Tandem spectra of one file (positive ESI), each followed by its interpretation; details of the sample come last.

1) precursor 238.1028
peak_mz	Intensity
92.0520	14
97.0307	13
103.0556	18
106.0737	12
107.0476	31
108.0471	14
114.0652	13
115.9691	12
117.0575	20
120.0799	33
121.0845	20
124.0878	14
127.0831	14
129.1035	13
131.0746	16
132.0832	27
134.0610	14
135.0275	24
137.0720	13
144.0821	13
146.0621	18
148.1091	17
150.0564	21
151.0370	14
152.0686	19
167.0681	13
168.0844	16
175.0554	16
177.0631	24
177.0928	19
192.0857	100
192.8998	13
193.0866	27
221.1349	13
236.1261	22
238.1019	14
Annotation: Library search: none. Formula: undetermined. Low-mass fragments fit 114.0652 C4H8N3O+. RT = 0.7 min

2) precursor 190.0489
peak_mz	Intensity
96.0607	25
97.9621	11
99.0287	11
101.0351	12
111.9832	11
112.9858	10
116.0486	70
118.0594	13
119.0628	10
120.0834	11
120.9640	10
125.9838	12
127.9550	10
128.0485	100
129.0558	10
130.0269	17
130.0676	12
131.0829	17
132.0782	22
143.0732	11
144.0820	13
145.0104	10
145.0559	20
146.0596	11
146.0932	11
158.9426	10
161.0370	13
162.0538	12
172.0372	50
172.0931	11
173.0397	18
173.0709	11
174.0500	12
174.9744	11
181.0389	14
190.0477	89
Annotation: C10H8NO3+; most likely C10H7NO3 as [M+H]+. No structure assigned. Much of the strong signal is not assigned to this ion. RT = 1.2 min

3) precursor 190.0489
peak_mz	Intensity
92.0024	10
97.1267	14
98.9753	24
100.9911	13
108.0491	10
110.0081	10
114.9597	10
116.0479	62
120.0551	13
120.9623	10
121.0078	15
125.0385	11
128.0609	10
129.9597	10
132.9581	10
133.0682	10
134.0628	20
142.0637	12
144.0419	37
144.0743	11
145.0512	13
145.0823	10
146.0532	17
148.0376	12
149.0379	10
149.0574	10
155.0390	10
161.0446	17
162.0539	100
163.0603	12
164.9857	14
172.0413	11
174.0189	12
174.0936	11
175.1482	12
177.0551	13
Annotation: C10H8NO3+; most likely C10H7NO3 as [M+H]+. No structure assigned. Much of the strong signal is not assigned to this ion. RT = 1.8 min

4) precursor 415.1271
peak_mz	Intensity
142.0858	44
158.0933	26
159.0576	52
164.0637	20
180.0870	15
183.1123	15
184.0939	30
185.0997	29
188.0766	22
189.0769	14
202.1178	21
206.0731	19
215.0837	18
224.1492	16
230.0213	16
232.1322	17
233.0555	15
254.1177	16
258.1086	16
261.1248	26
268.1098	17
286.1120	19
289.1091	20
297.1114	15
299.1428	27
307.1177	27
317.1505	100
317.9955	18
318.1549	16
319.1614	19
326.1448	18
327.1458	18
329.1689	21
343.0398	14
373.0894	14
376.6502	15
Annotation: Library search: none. Formula: undetermined. Precursor loses H3PO4 to 317.1505. Low-mass fragments fit 142.0858 C7H12NO2+. RT = 2.9 min

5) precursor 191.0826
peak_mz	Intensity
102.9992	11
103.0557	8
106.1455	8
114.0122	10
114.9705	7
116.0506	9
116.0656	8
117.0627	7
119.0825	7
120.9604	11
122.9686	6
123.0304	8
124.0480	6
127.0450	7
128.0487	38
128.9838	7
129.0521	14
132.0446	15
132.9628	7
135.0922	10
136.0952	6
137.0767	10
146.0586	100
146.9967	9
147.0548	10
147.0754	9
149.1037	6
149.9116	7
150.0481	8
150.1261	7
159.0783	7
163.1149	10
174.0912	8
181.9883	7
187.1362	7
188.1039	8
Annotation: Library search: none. Formula: undetermined. Low-mass fragments fit 128.0487 C9H6N+. RT = 3.0 min

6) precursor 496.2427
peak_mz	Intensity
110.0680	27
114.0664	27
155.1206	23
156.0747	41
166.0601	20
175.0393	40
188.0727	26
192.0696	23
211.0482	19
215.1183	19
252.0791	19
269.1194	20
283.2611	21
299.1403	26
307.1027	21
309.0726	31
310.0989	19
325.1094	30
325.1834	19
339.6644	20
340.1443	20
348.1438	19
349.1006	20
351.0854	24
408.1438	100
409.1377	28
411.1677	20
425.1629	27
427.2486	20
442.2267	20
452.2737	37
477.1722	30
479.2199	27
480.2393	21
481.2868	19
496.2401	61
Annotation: Ion formula probably C27H34N3O6+. RT = 3.8 min

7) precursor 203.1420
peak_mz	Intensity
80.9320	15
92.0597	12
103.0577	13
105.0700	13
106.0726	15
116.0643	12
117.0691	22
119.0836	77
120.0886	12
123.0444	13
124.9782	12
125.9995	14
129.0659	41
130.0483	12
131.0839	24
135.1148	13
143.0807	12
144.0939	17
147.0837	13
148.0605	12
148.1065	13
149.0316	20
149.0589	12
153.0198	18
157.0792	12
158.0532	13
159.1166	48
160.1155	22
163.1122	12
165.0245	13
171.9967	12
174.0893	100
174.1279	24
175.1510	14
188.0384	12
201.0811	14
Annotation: C14H19O+; most likely C14H18O as [M+H]+. No structure assigned. Much of the strong signal is not assigned to this ion. RT = 3.9 min

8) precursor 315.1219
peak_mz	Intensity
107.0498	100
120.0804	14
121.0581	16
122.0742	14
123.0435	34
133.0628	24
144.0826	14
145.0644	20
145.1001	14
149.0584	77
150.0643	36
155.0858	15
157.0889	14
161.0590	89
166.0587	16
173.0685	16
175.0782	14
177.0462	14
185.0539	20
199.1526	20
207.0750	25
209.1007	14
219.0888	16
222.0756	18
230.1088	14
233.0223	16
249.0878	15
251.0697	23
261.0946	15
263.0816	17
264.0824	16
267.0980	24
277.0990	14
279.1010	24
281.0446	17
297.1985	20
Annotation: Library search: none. Formula: undetermined. Precursor loses 2 H2O to 279.1010. Low-mass fragments fit 145.1001 C11H13+, 123.0435 C7H7O2+, 120.0804 C8H10N+. RT = 4.8 min

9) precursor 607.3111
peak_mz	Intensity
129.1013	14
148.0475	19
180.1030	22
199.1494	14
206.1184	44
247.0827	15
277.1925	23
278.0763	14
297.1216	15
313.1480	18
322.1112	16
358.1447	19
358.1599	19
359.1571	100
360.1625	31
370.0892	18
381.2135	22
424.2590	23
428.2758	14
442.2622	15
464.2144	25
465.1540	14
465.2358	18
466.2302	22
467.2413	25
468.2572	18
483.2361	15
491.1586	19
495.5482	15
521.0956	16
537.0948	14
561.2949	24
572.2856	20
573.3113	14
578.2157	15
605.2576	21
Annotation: Ion formula probably C33H43N4O7+. The call may need more than this one scan. Estimated probability 0.57. RT = 5.0 min.
Peaks:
- 483.2361 C28H35O7+
- 468.2572 C22H36N4O7+•
- 467.2413 C28H35O6+
- 466.2302 C26H32N3O5+
- 465.2358 C27H33N2O5+
- 464.2144 C26H30N3O5+
- 359.1571 C19H23N2O5+
- 358.1599 C15H24N3O7+
- 313.1480 C13H21N4O5+
- 297.1216 C17H17N2O3+
- 278.0763 C12H12N3O5+
- 277.1925 C21H25+
- 129.1013 C6H13N2O+

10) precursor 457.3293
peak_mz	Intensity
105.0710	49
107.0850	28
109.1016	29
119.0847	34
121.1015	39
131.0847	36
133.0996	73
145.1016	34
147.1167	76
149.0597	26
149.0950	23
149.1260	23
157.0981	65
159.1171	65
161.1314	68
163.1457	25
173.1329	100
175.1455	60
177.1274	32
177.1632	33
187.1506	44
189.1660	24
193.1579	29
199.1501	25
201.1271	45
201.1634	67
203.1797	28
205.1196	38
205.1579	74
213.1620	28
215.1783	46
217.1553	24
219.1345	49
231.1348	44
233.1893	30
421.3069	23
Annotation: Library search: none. Formula: undetermined. Precursor loses 2 H2O to 421.3069. Low-mass fragments fit 161.1314 C12H17+, 147.1167 C11H15+, 131.0847 C10H11+, 121.1015 C9H13+, 119.0847 C9H11+, 107.0850 C8H11+. RT = 6.4 min

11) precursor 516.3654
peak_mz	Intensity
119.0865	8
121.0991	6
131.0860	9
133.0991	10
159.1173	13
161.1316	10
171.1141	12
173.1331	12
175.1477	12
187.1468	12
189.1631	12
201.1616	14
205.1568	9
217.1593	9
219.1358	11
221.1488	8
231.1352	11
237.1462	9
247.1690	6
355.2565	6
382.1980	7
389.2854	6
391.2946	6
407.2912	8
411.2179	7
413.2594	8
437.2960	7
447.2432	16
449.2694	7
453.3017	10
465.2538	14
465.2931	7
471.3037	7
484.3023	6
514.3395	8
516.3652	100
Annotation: Ion formula probably C31H50NO5+. RT = 6.4 min

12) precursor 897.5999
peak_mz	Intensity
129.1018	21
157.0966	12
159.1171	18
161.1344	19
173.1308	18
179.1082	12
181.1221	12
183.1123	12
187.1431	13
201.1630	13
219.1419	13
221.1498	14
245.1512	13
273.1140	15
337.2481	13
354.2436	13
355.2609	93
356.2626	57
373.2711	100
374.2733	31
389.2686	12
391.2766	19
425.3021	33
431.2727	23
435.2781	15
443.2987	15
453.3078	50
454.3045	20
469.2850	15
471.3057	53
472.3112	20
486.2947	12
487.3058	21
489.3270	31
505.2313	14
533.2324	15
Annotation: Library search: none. Formula: undetermined. Low-mass fragments fit 157.0966 C7H13N2O2+, 129.1018 C6H13N2O+. RT = 6.5 min

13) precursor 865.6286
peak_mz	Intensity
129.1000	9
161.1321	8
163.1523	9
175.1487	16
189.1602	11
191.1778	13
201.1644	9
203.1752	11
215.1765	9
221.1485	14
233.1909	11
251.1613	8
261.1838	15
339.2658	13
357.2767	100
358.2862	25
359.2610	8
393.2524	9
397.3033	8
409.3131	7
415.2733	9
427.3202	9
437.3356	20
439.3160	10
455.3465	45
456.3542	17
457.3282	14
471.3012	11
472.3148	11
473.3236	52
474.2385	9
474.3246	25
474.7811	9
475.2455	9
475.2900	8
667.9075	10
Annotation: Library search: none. Formula: undetermined. Low-mass fragments fit 161.1321 C12H17+. RT = 8.1 min

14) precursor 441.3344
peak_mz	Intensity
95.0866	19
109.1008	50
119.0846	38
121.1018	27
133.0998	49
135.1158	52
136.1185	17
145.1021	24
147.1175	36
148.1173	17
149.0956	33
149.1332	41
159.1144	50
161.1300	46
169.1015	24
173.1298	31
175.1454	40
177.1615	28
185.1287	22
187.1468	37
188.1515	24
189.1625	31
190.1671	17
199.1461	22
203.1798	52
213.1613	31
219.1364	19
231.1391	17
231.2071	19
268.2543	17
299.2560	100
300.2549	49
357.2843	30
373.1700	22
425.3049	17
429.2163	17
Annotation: Composition C29H45O3+; not identified further. RT = 8.1 min

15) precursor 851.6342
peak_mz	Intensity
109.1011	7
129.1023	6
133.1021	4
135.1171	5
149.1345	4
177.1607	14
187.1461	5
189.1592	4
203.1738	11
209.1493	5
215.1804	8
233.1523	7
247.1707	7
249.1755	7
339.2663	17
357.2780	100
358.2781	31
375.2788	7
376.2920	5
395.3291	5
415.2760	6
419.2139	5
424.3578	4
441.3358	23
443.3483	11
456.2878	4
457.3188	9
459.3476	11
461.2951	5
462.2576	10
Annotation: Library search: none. Formula: undetermined. Low-mass fragments fit 129.1023 C6H13N2O+, 109.1011 C8H13+. RT = 8.1 min

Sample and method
Species: Mus musculus
MS platform: maXis
Preparation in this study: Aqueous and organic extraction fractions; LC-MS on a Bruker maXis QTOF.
Material: stool
Extract: aqueous
Title: Mouse dataset
Tags: Mouse
